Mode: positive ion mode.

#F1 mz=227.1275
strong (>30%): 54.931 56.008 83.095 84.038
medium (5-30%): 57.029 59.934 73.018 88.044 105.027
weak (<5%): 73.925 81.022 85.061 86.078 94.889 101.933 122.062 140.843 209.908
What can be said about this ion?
The ion is C12H19O4+. A better scan would help confirm this. Much of the strong signal is not assigned to this ion. It comes off at 51.2 min.

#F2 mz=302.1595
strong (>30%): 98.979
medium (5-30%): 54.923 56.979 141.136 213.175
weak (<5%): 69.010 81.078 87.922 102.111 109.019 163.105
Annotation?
The ion is C14H24NO6+. A better scan would help confirm this. Much of the strong signal is not assigned to this ion. It comes off at 51.2 min.

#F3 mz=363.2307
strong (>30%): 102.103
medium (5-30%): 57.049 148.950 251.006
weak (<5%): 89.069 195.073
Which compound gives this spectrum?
Tentative formulas, best first: C25H31O2+ 0.09. It comes off at 51.2 min.

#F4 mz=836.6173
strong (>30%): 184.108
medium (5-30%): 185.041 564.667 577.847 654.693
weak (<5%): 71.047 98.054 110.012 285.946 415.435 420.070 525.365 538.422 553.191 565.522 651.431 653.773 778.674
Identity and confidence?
Best ion formula, uncertain: C48H87NO8P+. (p = 0.57). It comes off at 51.2 min.

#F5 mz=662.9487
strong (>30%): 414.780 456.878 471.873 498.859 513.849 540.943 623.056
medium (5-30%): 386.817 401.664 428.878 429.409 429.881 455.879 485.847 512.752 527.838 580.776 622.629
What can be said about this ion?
Likely inorganic or metal-containing ion. (p = 0.65). It comes off at 51.2 min.

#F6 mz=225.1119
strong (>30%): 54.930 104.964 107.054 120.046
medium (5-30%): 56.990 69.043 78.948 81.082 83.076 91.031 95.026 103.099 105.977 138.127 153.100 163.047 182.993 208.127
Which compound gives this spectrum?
The ion is C12H17O4+. A better scan would help confirm this. Much of the strong signal is not assigned to this ion. It comes off at 51.2 min.

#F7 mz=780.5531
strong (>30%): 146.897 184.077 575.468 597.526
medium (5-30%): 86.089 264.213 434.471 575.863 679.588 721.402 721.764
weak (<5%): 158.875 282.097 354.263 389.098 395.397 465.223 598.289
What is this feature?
Best ion formula, uncertain: C44H79NO8P+. It comes off at 51.2 min.

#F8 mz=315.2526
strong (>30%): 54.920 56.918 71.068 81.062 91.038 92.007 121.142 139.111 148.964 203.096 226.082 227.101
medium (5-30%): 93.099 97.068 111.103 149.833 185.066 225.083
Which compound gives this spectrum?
Best ion formula, uncertain: C18H35O4+. Much of the strong signal is not assigned to this ion. It comes off at 51.2 min.

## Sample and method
Species: Homo sapiens
Instrument: Orbitrap Eclipse
Study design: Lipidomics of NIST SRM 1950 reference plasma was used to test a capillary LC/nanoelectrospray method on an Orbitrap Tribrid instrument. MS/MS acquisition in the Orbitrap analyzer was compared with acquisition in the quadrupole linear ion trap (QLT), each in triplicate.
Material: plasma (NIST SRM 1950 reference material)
Method: MS/MS in quadrupole linear ion trap
Project: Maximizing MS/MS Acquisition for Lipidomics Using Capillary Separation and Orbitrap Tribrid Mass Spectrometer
